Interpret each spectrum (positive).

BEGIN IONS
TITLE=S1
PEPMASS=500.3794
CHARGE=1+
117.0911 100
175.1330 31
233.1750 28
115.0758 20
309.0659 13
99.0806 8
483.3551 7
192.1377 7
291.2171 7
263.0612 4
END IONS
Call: Likely PPG (8), CC(O)COC(C)COC(C)COC(C)COC(C)COC(C)COC(C)COC(C)CO (C24H50O9, [M+NH4]+). RT 7.9 min.
Possible structures for C24H50O9 [M+NH4]+ (probability): PPG (8), CC(O)COC(C)COC(C)COC(C)COC(C)COC(C)COC(C)COC(C)CO, p=0.76 | OCCCOCCCOCCCOCCCOCCCOCCCOCCCOCCCO, p=0.05 | CC(O)COC(C)COC(C)COC(C)COCC(C)OCC(C)OCC(C)OCC(C)O, p=0.04 | other, p=0.15

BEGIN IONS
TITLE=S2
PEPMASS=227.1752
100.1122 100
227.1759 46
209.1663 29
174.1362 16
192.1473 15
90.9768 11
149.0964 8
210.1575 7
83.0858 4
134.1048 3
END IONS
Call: Tentatively 1,8-diazacyclotetradecane-2,7-dione, O=C1CCCCC(=O)NCCCCCCN1 (C12H22N2O2, [M+H]+). RT 8.0 min.
Possible structures for C12H22N2O2 [M+H]+ (probability): 1,8-diazacyclotetradecane-2,7-dione, O=C1CCCCC(=O)NCCCCCCN1, p=0.61 | other, p=0.39

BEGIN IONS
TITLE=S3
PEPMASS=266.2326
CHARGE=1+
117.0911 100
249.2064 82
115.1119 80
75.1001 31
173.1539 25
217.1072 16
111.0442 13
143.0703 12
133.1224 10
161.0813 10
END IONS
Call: Tentatively Tri(propylene glycol) butyl ether, CCCCOCC(C)OCC(C)OCC(C)O or a related isomer (C13H28O4, [M+NH4]+). Class: Organooxygen compounds. RT 8.1 min.

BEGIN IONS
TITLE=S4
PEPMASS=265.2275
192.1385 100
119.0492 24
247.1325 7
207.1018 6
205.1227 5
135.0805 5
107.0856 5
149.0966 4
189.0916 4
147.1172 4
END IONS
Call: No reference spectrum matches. Candidate ion formulas, none certain: C16H29N2O+, score 0.39. RT 8.1 min.

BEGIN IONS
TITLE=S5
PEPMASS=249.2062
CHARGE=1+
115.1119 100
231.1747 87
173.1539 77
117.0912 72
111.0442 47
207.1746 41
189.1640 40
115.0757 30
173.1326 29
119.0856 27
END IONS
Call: Ion C13H29O4+, likely [M+H]+ of C13H28O4; structure open. RT 8.3 min.

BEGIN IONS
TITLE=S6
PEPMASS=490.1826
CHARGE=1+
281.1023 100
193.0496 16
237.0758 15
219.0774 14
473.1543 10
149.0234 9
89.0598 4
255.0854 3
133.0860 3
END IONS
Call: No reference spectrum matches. Candidate ion formulas, none certain: C23H28N3O9+, score 0.67; C24H32N3O4S2+, score 0.32. RT 8.3 min.

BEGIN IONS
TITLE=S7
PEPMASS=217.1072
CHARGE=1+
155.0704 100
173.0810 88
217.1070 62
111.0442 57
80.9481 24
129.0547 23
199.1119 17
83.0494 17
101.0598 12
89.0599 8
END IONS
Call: Ion C10H17O5+, likely [M+H]+ of C10H16O5; structure open. RT 8.3 min.
Possible structures (probability): Lactone G (AA-DEG), O=C1CCCCC(=O)OCCOCCO1 as [M+H]+, p=0.29 | bis(2-hydroxyethyl) hexanedioate, O=C(CCCCC(=O)OCCO)OCCO as [M+H-H2O]+, p=0.05 | other, p=0.66

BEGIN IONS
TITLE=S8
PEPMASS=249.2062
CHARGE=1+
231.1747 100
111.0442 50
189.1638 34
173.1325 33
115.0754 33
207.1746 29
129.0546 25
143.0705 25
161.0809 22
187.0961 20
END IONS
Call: Ion formula probably C13H29O4+. A better scan would help confirm this. Much of the strong signal is not assigned to this ion. RT 8.4 min.

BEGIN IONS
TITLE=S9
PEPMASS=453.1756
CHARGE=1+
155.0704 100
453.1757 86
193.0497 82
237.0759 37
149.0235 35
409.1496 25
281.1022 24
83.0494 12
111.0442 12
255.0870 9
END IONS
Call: Assigned ions: 237.0759 C12H13O5+, 193.0497 C10H9O4+, 155.0704 C8H11O3+, 149.0235 C8H5O3+. Tentatively O=C1CCCCC(=O)OCCOCCOC(=O)c2cccc(c2)C(=O)OCCOCCO1 or a related isomer (C22H28O10, [M+H]+). RT 8.5 min.
Possible structures for C22H28O10 [M+H]+ (probability): O=C1CCCCC(=O)OCCOCCOC(=O)c2ccccc2C(=O)OCCOCCO1, p=0.30 | O=C1CCCCC(=O)OCCOCCOC(=O)c2cccc(c2)C(=O)OCCOCCO1, p=0.23 | O=C1CCCCC(=O)OCCOCCOC(=O)c2ccc(cc2)C(=O)OCCOCCO1 (in silico), p=0.03 | other, p=0.44

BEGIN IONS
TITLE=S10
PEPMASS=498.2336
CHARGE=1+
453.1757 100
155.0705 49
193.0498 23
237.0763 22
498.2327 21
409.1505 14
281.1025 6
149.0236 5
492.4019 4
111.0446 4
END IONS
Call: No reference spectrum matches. Candidate ion formulas, none certain: C24H36NO10+, score 0.80. If C24H36NO10+: assigned ions: 453.1757 C22H29O10+, 193.0498 C10H9O4+, 155.0705 C8H11O3+. Precursor loses C2H7N to 453.1757. RT 8.6 min.

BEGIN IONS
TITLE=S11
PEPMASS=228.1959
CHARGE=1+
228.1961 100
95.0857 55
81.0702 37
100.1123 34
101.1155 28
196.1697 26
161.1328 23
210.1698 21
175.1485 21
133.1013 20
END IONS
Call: Assigned ions: 196.1697 C12H22NO+, 100.1123 C6H14N+, 95.0857 C7H11+, 81.0702 C6H9+. Ion C13H26NO2+, likely [M+H]+ of C13H25NO2; structure open. RT 8.7 min.

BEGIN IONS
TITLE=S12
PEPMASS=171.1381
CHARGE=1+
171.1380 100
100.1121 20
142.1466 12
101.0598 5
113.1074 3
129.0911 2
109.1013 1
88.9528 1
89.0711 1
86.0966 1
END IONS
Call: Ion C10H19O2+, likely [M+H]+ of C10H18O2; structure open. RT 8.8 min.

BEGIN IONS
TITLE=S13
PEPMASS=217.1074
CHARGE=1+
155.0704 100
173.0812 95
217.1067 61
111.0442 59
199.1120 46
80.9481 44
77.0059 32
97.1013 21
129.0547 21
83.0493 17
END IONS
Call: Fragments: 173.0812 C8H13O4+, 155.0704 C8H11O3+, 111.0442 C6H7O2+, 97.1013 C7H13+. Ion formula probably C10H17O5+. Possibly formed in the source. RT 9.0 min.

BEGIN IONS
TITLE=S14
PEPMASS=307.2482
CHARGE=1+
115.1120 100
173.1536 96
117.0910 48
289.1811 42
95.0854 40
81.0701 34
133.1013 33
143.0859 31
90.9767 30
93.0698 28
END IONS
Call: Ion formula probably C16H35O5+. RT 9.3 min.
Possible structures for C16H34O5 [M+H]+ (probability): 2-[2-[2-(2-butoxypropoxy)propoxy]propoxy]propan-1-ol, CCCCOC(C)COC(C)COC(C)COC(C)CO, p=0.15 | 5-(4-hydroxybutyl)-6-(2-hydroxyethyl)decane-1,5,10-triol, OCCCCC(CCO)C(O)(CCCCO)CCCCO, p=0.07 | CCCCOCC(C)OCC(C)OCC(C)OCC(C)O, p=0.05 | CC(C)COCC(C)OCC(C)OCC(C)OCC(C)O, p=0.04 | other, p=0.69

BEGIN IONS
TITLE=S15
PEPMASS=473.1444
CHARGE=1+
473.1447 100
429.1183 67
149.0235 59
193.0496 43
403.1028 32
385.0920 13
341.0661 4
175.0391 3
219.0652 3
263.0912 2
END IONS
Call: Tentatively O=C1OCCOCCOC(=O)c2cccc(c2)C(=O)OCCOCCOC(=O)c2cccc1c2 or a related isomer (C24H24O10, [M+H]+). RT 9.6 min.
Possible structures for C24H24O10 [M+H]+ (probability): O=C1OCCOCCOC(=O)c2ccc(cc2)C(=O)OCCOCCOC(=O)c2ccc1cc2, p=0.30 | O=C1OCCOCCOC(=O)c2cccc(c2)C(=O)OCCOCCOC(=O)c2cccc1c2, p=0.26 | O=C1OCCOCCOC(=O)c2ccccc2C(=O)OCCOCCOC(=O)c2ccccc21, p=0.05 | other, p=0.39

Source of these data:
Source given for the study: environmental samples
Mass spectrometer: Q Exactive
Sample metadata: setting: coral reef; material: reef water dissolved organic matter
Data set: Moorea2021 Diel PearlJam Recharge
Repository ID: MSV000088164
